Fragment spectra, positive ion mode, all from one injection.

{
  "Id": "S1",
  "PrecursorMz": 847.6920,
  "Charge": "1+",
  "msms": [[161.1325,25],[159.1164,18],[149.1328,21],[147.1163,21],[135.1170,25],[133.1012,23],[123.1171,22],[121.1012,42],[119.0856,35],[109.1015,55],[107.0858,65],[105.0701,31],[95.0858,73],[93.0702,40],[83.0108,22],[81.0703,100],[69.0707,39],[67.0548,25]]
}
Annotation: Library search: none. No formula scored well. Small ions: 121.1012 C9H13+, 109.1015 C8H13+, 107.0858 C8H11+, 95.0858 C7H11+, 81.0703 C6H9+. Observed at 637 s.

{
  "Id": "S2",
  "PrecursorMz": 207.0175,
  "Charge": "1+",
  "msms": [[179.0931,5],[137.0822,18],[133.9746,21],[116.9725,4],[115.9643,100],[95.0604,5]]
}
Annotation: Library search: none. No formula scored well. Small ions: 95.0604 C5H7N2+. Observed at 643 s.

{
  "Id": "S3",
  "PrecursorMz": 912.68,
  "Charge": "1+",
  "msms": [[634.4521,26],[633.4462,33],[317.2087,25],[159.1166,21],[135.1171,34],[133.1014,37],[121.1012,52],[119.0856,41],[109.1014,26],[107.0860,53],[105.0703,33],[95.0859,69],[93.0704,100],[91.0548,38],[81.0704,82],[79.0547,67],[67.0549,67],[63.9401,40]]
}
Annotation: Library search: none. No formula scored well. Small ions: 107.0860 C8H11+, 95.0859 C7H11+, 93.0704 C7H9+, 81.0704 C6H9+, 79.0547 C6H7+. Observed at 646 s.

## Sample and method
Organism or sample type: Euphorbiaceae
Acquired on: Q-Exactive Plus
Study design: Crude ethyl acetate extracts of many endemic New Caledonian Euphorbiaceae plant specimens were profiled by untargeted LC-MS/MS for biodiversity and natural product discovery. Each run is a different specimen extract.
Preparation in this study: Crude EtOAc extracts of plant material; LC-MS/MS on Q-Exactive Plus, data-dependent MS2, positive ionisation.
Setting: New Caledonia
Material: plant crude extract
Method: Q-Exactive Plus, ddMS2, positive mode
Extract: ethyl acetate
Study: New Caledonian Euphorbiaceae part2
Repository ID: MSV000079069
